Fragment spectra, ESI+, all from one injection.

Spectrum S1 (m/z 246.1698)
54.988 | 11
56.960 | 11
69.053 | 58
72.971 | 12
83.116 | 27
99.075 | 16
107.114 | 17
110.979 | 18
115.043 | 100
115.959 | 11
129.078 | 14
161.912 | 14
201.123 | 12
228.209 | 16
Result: Tentative composition C12H24NO4+. Some main peaks are unassigned, so the spectrum may be mixed. RT = 47.7 min

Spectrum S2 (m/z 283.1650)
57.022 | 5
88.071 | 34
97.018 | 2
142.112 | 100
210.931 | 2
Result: Tentative composition C14H23N2O4+. A better scan would help confirm this. Some main peaks are unassigned, so the spectrum may be mixed. RT = 47.7 min

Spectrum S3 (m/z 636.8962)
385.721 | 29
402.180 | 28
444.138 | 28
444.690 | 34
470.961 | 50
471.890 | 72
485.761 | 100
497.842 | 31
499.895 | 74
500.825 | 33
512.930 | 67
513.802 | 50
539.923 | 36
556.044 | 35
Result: Reads as inorganic or metal-containing ion. RT = 47.7 min

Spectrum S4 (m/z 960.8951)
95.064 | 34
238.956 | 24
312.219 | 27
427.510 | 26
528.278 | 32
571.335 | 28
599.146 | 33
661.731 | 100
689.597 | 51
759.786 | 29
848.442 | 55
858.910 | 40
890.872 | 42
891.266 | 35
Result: Tentative composition C61H118NO6+. Some main peaks are unassigned, so the spectrum may be mixed. RT = 47.7 min

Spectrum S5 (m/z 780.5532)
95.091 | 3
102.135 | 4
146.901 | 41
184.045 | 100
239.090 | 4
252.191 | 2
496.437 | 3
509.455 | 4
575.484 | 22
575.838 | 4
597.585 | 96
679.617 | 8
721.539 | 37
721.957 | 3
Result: Tentative composition C42H80NNaO8P+. Another ion of the same compound would help confirm this. RT = 47.7 min

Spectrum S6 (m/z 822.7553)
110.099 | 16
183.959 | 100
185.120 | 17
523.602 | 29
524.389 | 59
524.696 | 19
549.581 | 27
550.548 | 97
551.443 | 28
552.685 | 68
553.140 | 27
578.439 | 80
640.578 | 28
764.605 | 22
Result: Tentative composition C51H100NO6+. Some main peaks are unassigned, so the spectrum may be mixed. RT = 47.7 min

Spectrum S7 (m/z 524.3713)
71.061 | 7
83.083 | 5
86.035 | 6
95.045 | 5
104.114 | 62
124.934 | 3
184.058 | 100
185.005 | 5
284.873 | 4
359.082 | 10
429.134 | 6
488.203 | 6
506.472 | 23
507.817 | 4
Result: Tentative composition C26H55NO7P+. RT = 47.7 min

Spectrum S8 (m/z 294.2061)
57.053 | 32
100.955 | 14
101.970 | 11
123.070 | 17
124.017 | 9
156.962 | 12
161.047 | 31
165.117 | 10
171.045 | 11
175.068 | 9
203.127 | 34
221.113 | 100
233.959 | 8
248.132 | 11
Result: Tentative composition C17H28NO3+. Some main peaks are unassigned, so the spectrum may be mixed. RT = 47.7 min

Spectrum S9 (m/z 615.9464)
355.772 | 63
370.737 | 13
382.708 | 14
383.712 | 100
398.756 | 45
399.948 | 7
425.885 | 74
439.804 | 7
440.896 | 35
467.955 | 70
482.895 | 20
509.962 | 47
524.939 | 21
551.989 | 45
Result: Reads as inorganic or metal-containing ion. RT = 47.7 min

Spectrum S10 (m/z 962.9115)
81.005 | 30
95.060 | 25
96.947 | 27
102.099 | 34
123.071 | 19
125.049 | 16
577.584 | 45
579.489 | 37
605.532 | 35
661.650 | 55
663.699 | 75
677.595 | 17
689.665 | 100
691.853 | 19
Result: Tentative composition C61H120NO6+. RT = 47.7 min

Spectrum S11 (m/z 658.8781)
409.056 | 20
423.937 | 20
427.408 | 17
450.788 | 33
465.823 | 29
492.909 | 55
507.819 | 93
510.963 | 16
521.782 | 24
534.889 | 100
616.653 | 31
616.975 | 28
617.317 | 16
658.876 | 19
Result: Reads as inorganic or metal-containing ion. RT = 47.7 min

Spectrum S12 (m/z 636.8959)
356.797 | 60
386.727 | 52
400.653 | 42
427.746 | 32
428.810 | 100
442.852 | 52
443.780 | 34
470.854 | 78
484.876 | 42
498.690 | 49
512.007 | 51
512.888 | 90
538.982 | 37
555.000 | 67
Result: Reads as inorganic or metal-containing ion. RT = 47.7 min

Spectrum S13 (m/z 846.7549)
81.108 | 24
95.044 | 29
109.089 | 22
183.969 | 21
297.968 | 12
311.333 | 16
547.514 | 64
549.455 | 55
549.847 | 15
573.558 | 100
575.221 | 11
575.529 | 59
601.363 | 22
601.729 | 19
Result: Tentative composition C53H100NO6+. RT = 47.7 min

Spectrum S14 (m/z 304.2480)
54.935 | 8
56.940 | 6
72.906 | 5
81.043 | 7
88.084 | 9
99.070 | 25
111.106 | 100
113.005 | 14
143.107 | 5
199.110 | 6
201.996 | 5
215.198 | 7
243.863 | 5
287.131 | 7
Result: Tentative composition C16H34NO4+. Another ion of the same compound would help confirm this. Some main peaks are unassigned, so the spectrum may be mixed. RT = 47.7 min

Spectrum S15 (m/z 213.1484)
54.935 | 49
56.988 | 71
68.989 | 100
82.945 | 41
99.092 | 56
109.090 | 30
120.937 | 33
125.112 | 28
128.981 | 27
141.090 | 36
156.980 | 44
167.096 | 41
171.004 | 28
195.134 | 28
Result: Tentative composition C12H21O3+. Some main peaks are unassigned, so the spectrum may be mixed. RT = 47.7 min

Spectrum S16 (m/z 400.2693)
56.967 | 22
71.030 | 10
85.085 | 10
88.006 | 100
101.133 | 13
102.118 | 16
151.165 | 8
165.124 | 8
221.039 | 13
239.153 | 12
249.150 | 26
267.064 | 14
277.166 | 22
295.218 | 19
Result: Tentative composition C21H38NO6+. Some main peaks are unassigned, so the spectrum may be mixed. RT = 47.7 min

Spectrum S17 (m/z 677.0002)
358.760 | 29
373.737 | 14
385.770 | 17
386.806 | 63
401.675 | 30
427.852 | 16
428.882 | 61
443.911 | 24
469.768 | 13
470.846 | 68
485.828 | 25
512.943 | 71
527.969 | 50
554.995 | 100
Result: Reads as inorganic or metal-containing ion. RT = 47.7 min

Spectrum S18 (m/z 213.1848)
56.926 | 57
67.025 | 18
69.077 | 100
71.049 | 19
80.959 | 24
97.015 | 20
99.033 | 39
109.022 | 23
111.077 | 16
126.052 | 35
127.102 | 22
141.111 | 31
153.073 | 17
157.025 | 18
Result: Tentative composition C13H25O2+. Some main peaks are unassigned, so the spectrum may be mixed. RT = 47.7 min

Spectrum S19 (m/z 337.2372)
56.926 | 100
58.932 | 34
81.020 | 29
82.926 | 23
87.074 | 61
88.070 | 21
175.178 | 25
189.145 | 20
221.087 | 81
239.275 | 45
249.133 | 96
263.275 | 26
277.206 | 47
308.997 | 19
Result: Tentative composition C20H33O4+. Some main peaks are unassigned, so the spectrum may be mixed. RT = 47.7 min

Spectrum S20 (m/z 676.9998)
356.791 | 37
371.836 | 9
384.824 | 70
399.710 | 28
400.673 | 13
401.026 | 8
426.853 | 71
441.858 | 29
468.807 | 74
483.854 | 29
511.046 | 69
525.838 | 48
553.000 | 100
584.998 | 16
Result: Reads as inorganic or metal-containing ion. RT = 47.7 min

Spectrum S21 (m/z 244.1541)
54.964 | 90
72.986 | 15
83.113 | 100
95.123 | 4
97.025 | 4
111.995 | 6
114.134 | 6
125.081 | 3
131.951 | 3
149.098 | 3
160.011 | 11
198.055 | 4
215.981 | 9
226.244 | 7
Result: Composition C12H22NO4+; not identified further. A better scan would help confirm this. Some main peaks are unassigned, so the spectrum may be mixed. RT = 47.7 min

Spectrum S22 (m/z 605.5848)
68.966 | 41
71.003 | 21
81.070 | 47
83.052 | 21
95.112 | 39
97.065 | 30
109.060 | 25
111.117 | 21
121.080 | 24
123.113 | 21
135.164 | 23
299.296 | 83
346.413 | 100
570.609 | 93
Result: No annotation. RT = 47.7 min

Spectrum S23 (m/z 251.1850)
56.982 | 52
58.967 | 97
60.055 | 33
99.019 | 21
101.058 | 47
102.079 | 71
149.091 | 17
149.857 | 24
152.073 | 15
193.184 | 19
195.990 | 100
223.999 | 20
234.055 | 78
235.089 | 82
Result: Unassigned. RT = 47.7 min

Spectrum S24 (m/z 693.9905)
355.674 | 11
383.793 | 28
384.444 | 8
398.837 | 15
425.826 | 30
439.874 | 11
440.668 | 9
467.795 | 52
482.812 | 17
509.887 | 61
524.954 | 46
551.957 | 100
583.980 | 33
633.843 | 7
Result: Reads as inorganic or metal-containing ion. RT = 47.7 min

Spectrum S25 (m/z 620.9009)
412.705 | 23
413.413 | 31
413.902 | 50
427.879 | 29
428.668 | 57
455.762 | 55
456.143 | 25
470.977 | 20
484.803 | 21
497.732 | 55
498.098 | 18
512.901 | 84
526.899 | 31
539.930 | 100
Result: Reads as inorganic or metal-containing ion. RT = 47.7 min

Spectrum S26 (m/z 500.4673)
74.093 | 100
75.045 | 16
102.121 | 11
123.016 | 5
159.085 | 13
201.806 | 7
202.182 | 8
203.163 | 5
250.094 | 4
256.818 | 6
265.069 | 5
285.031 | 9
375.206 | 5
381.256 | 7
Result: Tentative composition C30H62NO4+. Some main peaks are unassigned, so the spectrum may be mixed. RT = 47.7 min

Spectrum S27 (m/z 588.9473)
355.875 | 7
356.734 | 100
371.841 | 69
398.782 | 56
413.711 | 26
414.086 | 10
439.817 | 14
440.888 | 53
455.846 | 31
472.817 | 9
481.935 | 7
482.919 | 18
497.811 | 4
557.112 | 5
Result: Reads as inorganic or metal-containing ion. RT = 47.7 min

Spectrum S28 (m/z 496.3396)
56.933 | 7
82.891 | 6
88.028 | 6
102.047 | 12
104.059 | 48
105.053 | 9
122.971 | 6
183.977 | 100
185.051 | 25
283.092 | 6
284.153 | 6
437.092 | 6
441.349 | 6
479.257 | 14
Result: Tentative composition C24H51NO7P+. RT = 47.7 min

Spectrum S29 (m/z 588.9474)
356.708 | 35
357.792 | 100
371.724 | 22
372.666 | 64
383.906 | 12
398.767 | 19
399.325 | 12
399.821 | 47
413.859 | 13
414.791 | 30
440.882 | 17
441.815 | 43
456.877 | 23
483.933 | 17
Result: Reads as inorganic or metal-containing ion. RT = 47.7 min

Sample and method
Organism or sample type: Homo sapiens
Mass spectrometer: Orbitrap Eclipse
Study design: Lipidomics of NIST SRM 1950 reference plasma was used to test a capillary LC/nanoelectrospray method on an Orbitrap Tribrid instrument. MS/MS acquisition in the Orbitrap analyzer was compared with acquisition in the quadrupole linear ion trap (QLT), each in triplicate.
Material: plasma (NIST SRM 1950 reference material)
Method: MS/MS in quadrupole linear ion trap
Project: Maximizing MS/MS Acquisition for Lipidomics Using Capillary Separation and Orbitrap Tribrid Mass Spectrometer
